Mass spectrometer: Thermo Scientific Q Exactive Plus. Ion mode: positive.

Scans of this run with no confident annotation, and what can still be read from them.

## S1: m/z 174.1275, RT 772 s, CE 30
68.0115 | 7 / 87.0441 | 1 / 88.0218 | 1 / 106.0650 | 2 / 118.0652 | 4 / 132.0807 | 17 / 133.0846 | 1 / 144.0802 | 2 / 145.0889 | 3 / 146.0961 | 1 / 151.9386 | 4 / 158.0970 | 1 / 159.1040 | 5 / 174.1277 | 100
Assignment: Likely 2,2,4-Trimethyl-1,2-dihydroquinoline, CC1=CC(C)(C)Nc2ccccc21 or a close isomer (C12H15N, [M+H]+). (p = 0.70).
Peak formulas, by exact mass: 106.0650 C7H8N+ | 118.0652 C8H8N+ | 132.0807 C9H10N+ | 144.0802 C10H10N+ | 145.0889 C10H11N+• | 146.0961 C10H12N+ | 158.0970 C11H12N+ | 159.1040 C11H13N+• | 174.1277 precursor
Candidates for C12H15N [M+H]+, with the chance of each: 0.42 2,2,4-Trimethyl-1,2-dihydroquinoline, CC1=CC(C)(C)Nc2ccccc21 | 0.58 none of these

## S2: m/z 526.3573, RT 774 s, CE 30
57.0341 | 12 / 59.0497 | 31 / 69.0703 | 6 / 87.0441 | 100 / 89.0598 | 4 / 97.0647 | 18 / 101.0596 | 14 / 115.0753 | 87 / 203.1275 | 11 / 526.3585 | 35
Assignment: Low-mass fragments fit 115.0753 C6H11O2+, 101.0596 C5H9O2+, 97.0647 C6H9O+, 87.0441 C4H7O2+, 69.0703 C5H9+, 59.0497 C3H7O+, 57.0341 C3H5O+. Ranked ion formulas (unconfirmed): C25H52NO10+ (score 0.44, explains 93%); C29H52NO5S+ (score 0.12, explains 93%). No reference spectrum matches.

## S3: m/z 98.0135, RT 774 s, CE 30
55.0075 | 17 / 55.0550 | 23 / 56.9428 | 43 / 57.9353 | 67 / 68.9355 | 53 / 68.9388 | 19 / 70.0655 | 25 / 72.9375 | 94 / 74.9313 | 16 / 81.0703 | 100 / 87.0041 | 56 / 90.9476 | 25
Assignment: Formula: undetermined. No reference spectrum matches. The spectrum may be mixed.

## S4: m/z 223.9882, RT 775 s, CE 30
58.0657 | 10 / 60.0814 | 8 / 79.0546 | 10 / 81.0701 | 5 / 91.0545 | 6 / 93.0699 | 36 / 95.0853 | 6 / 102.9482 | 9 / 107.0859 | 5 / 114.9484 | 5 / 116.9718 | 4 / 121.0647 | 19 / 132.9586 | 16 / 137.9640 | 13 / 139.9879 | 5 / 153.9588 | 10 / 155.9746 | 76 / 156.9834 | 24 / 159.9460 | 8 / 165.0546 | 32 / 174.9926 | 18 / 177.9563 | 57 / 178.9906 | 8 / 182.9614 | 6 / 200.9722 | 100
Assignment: Reads as inorganic or metal-containing ion. (p = 0.80)

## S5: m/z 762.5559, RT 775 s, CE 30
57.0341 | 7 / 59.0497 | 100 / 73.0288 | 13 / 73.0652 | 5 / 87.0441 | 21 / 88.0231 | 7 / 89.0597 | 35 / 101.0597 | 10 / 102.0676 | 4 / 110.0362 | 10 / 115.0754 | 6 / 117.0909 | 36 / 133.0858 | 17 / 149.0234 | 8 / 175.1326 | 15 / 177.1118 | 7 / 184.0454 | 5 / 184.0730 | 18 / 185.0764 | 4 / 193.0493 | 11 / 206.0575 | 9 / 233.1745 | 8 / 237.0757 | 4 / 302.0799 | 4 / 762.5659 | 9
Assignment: Low-mass fragments fit 117.0909 C6H13O2+, 115.0754 C6H11O2+, 101.0597 C5H9O2+, 89.0597 C4H9O2+, 87.0441 C4H7O2+, 73.0288 C3H5O2+, 59.0497 C3H7O+, 57.0341 C3H5O+. Formula: undetermined. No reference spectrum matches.

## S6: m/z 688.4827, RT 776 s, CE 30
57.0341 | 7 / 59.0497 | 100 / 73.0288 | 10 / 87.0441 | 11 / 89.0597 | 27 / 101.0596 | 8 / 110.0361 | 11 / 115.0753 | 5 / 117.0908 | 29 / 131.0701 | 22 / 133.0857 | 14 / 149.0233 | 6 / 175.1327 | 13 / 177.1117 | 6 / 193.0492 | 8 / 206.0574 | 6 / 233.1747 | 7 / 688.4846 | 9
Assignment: Ion formula probably C33H70NO13+. (p = 0.63).
Peak formulas, by exact mass: 57.0341 C3H5O+ | 59.0497 C3H7O+ | 73.0288 C3H5O2+ | 87.0441 C4H7O2+ | 89.0597 C4H9O2+ | 101.0596 C5H9O2+ | 110.0361 C6H6O2+• | 115.0753 C6H11O2+ | 117.0908 C6H13O2+ | 131.0701 C6H11O3+ | 149.0233 C8H5O3+ | 175.1327 C9H19O3+ | 177.1117 C8H17O4+ | 193.0492 C10H9O4+ | 233.1747 C12H25O4+ | 688.4846 precursor
Candidates for C33H66O13 [M+NH4]+, with the chance of each: 0.40 CC(O)COC(C)COC(C)COC(C)COC(C)COC(C)COC(C)COC(C)COC(C)COC(C)COCCC(=O)O | 0.60 none of these

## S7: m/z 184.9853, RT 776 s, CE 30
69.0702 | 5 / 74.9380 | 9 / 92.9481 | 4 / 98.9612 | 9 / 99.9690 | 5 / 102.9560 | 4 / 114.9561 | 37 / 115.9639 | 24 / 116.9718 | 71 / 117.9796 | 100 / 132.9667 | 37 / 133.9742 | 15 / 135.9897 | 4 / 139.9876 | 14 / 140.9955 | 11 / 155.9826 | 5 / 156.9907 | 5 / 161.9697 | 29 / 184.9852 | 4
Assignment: Reads as inorganic or metal-containing ion. (p = 0.80)

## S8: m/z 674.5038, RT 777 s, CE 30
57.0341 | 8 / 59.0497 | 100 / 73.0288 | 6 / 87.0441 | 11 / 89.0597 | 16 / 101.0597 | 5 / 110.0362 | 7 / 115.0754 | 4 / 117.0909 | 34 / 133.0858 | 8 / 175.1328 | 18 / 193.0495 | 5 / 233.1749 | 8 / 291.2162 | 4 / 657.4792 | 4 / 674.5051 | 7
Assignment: Likely PPG (11), CC(O)COC(C)COC(C)COC(C)COC(C)COC(C)COC(C)COC(C)COC(C)COC(C)COC(C)CO (C33H68O12, [M+NH4]+). (p = 0.90).
Peak formulas, by exact mass: 57.0341 C3H5O+ | 59.0497 C3H7O+ | 73.0288 C3H5O2+ | 87.0441 C4H7O2+ | 89.0597 C4H9O2+ (piece *COC(C)CO) | 101.0597 C5H9O2+ | 115.0754 C6H11O2+ | 117.0909 C6H13O2+ | 175.1328 C9H19O3+ | 193.0495 C10H9O4+ | 233.1749 C12H25O4+ | 291.2162 C15H31O5+ | 657.4792 C33H69O12+ | 674.5051 precursor
Candidates for C33H68O12 [M+NH4]+, with the chance of each: 0.90 PPG (11), CC(O)COC(C)COC(C)COC(C)COC(C)COC(C)COC(C)COC(C)COC(C)COC(C)COC(C)CO | 0.10 none of these

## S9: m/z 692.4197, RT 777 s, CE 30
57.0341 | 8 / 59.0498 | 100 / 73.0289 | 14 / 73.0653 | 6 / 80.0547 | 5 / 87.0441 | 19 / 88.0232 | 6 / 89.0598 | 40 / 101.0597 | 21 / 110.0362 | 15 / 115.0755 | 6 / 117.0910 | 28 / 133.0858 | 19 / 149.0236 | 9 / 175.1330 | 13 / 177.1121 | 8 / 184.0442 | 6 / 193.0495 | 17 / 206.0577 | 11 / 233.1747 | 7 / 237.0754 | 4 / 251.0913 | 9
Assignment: Low-mass fragments fit 117.0910 C6H13O2+, 115.0755 C6H11O2+, 101.0597 C5H9O2+, 89.0598 C4H9O2+, 87.0441 C4H7O2+, 73.0653 C4H9O+, 73.0289 C3H5O2+, 59.0498 C3H7O+, 57.0341 C3H5O+. Ranked ion formulas (unconfirmed): C34H62NO13+ (score 0.44, explains 94%). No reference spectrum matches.

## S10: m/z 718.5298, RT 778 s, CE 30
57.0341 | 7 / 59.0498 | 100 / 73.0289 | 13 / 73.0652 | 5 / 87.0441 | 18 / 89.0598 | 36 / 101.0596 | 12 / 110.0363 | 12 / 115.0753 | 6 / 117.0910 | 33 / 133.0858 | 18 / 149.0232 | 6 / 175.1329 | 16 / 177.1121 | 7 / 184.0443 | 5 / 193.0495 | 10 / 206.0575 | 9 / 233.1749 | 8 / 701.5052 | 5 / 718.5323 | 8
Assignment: Ion formula probably C35H76NO13+. (p = 0.50).
Peak formulas, by exact mass: 57.0341 C3H5O+ | 59.0498 C3H7O+ | 73.0289 C3H5O2+ | 73.0652 C4H9O+ | 87.0441 C4H7O2+ | 89.0598 C4H9O2+ | 101.0596 C5H9O2+ | 110.0363 C6H6O2+• | 115.0753 C6H11O2+ | 117.0910 C6H13O2+ | 149.0232 C8H5O3+ | 175.1329 C9H19O3+ | 177.1121 C8H17O4+ | 184.0443 C4H10NO7+ | 193.0495 C10H9O4+ | 233.1749 C12H25O4+ | 701.5052 C35H73O13+ | 718.5323 precursor

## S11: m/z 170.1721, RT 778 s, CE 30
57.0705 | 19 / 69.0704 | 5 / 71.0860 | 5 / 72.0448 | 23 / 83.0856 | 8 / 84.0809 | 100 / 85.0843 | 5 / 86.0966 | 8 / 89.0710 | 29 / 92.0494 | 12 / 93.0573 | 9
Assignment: Formula: undetermined. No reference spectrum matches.

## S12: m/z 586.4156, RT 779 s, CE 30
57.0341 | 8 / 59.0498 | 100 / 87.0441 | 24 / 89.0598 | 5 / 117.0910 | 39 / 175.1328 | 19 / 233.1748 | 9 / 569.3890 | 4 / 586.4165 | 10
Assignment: Likely formula C28H56O11 ([M+NH4]+, ion C28H60NO11+). (p = 0.83).
Peak formulas, by exact mass: 57.0341 C3H5O+ | 59.0498 C3H7O+ | 87.0441 C4H7O2+ | 89.0598 C4H9O2+ | 117.0910 C6H13O2+ | 175.1328 C9H19O3+ | 233.1748 C12H25O4+ | 569.3890 C28H57O11+ | 586.4165 precursor

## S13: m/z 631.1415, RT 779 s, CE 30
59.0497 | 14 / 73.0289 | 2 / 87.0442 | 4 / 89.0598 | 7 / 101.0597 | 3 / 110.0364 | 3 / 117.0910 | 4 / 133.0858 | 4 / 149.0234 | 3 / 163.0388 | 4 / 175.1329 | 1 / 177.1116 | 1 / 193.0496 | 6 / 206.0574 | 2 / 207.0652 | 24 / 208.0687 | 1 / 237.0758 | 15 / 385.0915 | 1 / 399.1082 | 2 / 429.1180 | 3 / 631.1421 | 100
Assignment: Likely formula C31H28O13 ([M+Na]+, ion C31H28NaO13+). This ion alone may not settle the call. (p = 0.87).
Peak formulas, by exact mass: 59.0497 C3H7O+ | 73.0289 C3H5O2+ | 87.0442 C4H7O2+ | 89.0598 C4H9O2+ | 101.0597 C5H9O2+ | 110.0364 C6H6O2+• | 117.0910 C6H13O2+ | 149.0234 C8H5O3+ | 163.0388 C9H7O3+ | 177.1116 C8H17O4+ | 193.0496 C10H9O4+ | 207.0652 C11H11O4+ | 237.0758 C12H13O5+ | 385.0915 C20H17O8+ | 399.1082 C21H19O8+ | 429.1180 C22H21O9+ | 631.1421 precursor

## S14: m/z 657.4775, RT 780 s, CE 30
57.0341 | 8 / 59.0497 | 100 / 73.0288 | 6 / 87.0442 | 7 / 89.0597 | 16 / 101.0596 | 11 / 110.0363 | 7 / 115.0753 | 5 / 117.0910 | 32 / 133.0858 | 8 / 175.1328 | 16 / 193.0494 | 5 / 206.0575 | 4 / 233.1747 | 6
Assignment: Likely PPG (11), CC(O)COC(C)COC(C)COC(C)COC(C)COC(C)COC(C)COC(C)COC(C)COC(C)COC(C)CO (C33H68O12, [M+H]+). (p = 0.87).
Peak formulas, by exact mass: 57.0341 C3H5O+ | 59.0497 C3H7O+ | 73.0288 C3H5O2+ | 87.0442 C4H7O2+ | 89.0597 C4H9O2+ (piece *COC(C)CO) | 101.0596 C5H9O2+ | 115.0753 C6H11O2+ | 117.0910 C6H13O2+ | 175.1328 C9H19O3+ | 193.0494 C10H9O4+ | 233.1747 C12H25O4+
Candidates for C33H68O12 [M+H]+, with the chance of each: 0.87 PPG (11), CC(O)COC(C)COC(C)COC(C)COC(C)COC(C)COC(C)COC(C)COC(C)COC(C)COC(C)CO | 0.13 none of these

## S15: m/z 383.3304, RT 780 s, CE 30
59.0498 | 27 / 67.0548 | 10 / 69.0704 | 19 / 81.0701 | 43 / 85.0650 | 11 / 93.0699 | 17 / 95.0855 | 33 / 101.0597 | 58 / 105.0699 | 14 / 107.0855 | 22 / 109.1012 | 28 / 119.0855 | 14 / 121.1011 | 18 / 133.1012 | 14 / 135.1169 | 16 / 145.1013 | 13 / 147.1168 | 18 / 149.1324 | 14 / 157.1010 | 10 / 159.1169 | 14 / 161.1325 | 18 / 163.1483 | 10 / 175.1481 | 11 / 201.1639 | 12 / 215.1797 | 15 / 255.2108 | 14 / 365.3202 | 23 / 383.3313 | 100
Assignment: The ion is C27H43O+. Class: Steroids and steroid derivatives. (p = 0.95).
Peak formulas, by exact mass: 59.0498 C3H7O+ | 67.0548 C5H7+ | 69.0704 C5H9+ | 81.0701 C6H9+ | 85.0650 C5H9O+ | 93.0699 C7H9+ | 95.0855 C7H11+ | 105.0699 C8H9+ | 107.0855 C8H11+ | 109.1012 C8H13+ | 119.0855 C9H11+ | 121.1011 C9H13+ | 135.1169 C10H15+ | 145.1013 C11H13+ | 147.1168 C11H15+ | 149.1324 C11H17+ | 157.1010 C12H13+ | 159.1169 C12H15+ | 161.1325 C12H17+ | 163.1483 C12H19+ | 175.1481 C13H19+ | 201.1639 C15H21+ | 215.1797 C16H23+ | 255.2108 C19H27+ | 365.3202 C27H41+ | 383.3313 precursor
Candidates, with the chance of each: 0.10 25-epoxycholesterol, CC(CCC1OC1(C)C)C1CCC2C3CC=C4CC(O)CCC4(C)C3CCC12C as [M+H-H2O]+ | 0.07 24S,25-dihydroxycholesterol, CC(CCC(O)C(C)(C)O)C1CCC2C3CC=C4CC(O)CCC4(C)C3CCC12C as [M+H-2H2O]+ | 0.04 24-oxocholesterol (LMST01010133), CC(C)C(=O)CCC(C)C1CCC2C3CC=C4CC(O)CCC4(C)C3CCC12C as [M+H-H2O]+ | 0.04 CC(CC(O)CC(C)(C)O)C1CCC2C3CC=C4CC(O)CCC4(C)C3CCC12C as [M+H-2H2O]+ | 0.04 CC(C)=CCC(O)C(C)C1CCC2C3CC=C4CC(O)CCC4(C)C3CCC12C as [M+H-H2O]+ | 0.71 none of these
